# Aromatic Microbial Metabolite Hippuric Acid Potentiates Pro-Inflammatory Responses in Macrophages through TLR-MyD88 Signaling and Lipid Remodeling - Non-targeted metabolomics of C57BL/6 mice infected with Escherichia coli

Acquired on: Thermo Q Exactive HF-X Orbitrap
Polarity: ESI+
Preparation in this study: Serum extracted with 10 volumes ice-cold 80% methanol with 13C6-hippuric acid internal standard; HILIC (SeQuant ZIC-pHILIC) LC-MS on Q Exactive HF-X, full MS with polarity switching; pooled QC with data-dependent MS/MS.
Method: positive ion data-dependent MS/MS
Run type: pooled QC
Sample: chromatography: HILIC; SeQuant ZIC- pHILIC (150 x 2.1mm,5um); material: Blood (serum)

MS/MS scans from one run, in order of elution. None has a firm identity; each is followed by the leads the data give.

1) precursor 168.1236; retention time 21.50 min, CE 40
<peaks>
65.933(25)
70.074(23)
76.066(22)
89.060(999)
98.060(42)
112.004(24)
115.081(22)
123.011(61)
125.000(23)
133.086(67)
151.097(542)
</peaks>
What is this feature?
Tentatively Triethylene glycol, OCCOCCOCCO or a related isomer (C6H14O4, [M+NH4]+).
Annotated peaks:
- 89.060 C4H9O2+
- 133.086 C6H13O3+
- 151.097 C6H15O4+
Candidates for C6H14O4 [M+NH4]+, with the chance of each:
- 49% Triethylene glycol, OCCOCCOCCO
- 51% other

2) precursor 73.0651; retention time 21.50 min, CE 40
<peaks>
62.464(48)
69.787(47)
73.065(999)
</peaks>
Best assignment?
Composition C4H9O+; not identified further. This scan alone may not settle the call.

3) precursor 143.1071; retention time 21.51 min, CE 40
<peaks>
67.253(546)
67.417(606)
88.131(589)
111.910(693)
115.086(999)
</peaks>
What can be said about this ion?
Composition C8H15O2+; not identified further. This scan alone may not settle the call. The spectrum may be mixed.

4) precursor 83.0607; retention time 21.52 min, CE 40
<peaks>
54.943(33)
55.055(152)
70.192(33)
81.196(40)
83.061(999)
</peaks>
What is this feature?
Composition C4H7N2+; not identified further. This scan alone may not settle the call.

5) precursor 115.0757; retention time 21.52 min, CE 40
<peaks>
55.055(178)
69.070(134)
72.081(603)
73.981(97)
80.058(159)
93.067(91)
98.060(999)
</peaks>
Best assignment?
Ion C6H11O2+, likely [M+H]+ of C6H10O2; structure open. The spectrum may be mixed.

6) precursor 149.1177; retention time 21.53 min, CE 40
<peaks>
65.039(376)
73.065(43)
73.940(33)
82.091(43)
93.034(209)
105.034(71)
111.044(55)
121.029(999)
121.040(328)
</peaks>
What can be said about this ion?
Ion formula probably C7H17O3+. The spectrum may be mixed.

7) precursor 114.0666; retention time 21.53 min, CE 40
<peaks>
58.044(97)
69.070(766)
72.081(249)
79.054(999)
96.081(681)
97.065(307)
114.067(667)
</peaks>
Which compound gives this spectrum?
Composition C4H8N3O+; not identified further. This scan alone may not settle the call. The spectrum may be mixed.

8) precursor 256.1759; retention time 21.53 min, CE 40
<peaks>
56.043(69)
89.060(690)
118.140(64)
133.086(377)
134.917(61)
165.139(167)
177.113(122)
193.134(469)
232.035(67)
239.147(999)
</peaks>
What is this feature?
Ion formula probably C10H26NO6+. This spectrum alone may not be enough to confirm it. The spectrum may be mixed.

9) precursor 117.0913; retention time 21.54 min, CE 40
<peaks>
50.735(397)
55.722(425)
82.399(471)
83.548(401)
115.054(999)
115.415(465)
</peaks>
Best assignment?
Composition C6H13O2+; not identified further. This scan alone may not settle the call. Much of the strong signal is not assigned to this ion.

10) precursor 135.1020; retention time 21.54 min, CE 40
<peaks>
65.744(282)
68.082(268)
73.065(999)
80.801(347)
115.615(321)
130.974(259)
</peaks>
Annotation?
Ion C6H15O3+, likely [M+H]+ of C6H14O3; structure open. Much of the strong signal is not assigned to this ion.

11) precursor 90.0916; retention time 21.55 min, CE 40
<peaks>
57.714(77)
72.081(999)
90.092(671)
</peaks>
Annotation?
[M+H]+ of C4H11NO, probably Dimethylethanolamine, CN(C)CCO. This scan alone may not settle the call.
Annotated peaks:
- 72.081 C4H10N+
- 90.092 C4H12NO+ precursor
Candidates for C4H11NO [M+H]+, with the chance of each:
- 72% Dimethylethanolamine, CN(C)CCO
- 28% other

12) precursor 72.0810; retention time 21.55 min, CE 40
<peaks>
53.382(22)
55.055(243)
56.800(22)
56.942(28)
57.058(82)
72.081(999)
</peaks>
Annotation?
Ion C4H10N+, likely [M+H]+ of C4H9N; structure open.
Annotated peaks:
- 55.055 C4H7+
- 72.081 C4H10N+ precursor
Candidates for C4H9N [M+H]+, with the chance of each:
- 16% Pyrrolidine, C1CCNC1
- 84% other

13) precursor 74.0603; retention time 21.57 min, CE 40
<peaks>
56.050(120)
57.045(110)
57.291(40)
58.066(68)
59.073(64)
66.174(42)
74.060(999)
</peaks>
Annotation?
Ion C3H8NO+, likely [M+H]+ of C3H7NO; structure open. The spectrum may be mixed.

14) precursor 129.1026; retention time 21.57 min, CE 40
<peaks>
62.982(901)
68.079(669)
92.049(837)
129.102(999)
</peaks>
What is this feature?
Ion C6H13N2O+, likely [M+H]+ of C6H12N2O; structure open. The spectrum may be mixed.

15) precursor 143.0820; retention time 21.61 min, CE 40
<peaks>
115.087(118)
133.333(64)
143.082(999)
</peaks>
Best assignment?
Composition C6H11N2O2+; not identified further. This scan alone may not settle the call. The spectrum may be mixed.
Annotated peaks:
- 115.087 C5H11N2O+
- 143.082 C6H11N2O2+ precursor
Candidates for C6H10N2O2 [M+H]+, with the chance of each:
- 11% Cyclo(-Ala-Ala), CC1NC(=O)C(C)NC1=O
- 5% 1-methyl-3-(methylamino)pyrrole-2,5-diol, CNc1cc(O)n(C)c1O
- 3% 3-ethyl-2-oxoimidazolidine-1-carbaldehyde, CCN1CCN(C=O)C1=O
- 81% other

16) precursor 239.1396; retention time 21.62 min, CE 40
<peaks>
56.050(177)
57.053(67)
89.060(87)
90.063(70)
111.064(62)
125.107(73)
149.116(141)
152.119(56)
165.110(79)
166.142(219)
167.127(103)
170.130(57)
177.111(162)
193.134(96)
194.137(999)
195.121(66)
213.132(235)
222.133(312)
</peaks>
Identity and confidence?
Ion formula probably C12H19N2O3+. This ion alone may not settle the call. Much of the strong signal is not assigned to this ion.

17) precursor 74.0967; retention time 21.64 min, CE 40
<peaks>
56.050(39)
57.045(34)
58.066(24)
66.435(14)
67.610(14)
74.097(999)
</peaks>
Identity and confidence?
Ion C4H12N+, likely [M+H]+ of C4H11N; structure open.

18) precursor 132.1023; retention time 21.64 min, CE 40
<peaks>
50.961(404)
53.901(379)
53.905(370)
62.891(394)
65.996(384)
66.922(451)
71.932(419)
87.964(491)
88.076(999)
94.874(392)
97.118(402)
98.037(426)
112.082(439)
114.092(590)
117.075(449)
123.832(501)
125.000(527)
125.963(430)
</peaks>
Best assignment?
Ion C6H14NO2+, likely [M+H]+ of C6H13NO2; structure open. Much of the strong signal is not assigned to this ion.

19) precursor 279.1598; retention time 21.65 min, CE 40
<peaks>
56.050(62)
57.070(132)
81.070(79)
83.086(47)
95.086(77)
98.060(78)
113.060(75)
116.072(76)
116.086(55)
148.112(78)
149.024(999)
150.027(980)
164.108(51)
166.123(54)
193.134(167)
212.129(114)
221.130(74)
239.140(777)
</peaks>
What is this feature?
Ion C16H23O4+, likely [M+H]+ of C16H22O4; structure open. Much of the strong signal is not assigned to this ion.

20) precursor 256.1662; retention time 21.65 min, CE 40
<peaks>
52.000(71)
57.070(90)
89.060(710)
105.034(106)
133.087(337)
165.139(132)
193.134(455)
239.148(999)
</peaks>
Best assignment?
Ion formula probably C12H22N3O3+. This ion alone may not settle the call. The spectrum may be mixed.
Annotated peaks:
- 57.070 C4H9+
- 105.034 C7H5O+
- 165.139 C10H17N2+
- 193.134 C11H17N2O+

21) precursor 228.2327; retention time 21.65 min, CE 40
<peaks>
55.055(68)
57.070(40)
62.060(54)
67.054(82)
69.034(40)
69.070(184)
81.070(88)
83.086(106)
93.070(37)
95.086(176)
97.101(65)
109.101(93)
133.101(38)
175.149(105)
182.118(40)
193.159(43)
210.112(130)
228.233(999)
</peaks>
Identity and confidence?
Ion C14H30NO+, likely [M+H]+ of C14H29NO; structure open. The spectrum may be mixed.
Annotated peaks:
- 55.055 C4H7+
- 57.070 C4H9+
- 62.060 C2H8NO+
- 67.054 C5H7+
- 69.034 C4H5O+
- 69.070 C5H9+
- 81.070 C6H9+
- 83.086 C6H11+
- 93.070 C7H9+
- 95.086 C7H11+
- 97.101 C7H13+
- 109.101 C8H13+
- 228.233 C14H30NO+ precursor

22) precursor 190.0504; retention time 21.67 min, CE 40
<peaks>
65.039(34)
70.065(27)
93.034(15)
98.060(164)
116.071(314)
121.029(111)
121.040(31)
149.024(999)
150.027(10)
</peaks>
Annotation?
Ion formula probably C10H8NO3+. The spectrum may be mixed.
Annotated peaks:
- 121.029 C7H5O2+
- 149.024 C8H5O3+

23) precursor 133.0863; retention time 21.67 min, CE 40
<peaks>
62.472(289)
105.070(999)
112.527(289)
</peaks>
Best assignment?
Ion formula probably C6H13O3+. This scan alone may not settle the call. Much of the strong signal is not assigned to this ion.

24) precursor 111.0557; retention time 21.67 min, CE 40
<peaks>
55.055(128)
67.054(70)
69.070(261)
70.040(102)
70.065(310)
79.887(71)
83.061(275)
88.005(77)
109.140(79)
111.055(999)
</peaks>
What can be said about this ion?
Ion C5H7N2O+, likely [M+H]+ of C5H6N2O; structure open. The spectrum may be mixed.

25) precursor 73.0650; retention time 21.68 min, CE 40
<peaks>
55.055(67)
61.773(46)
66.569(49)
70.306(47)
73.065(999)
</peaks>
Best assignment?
Composition C4H9O+; not identified further. This ion alone may not settle the call.
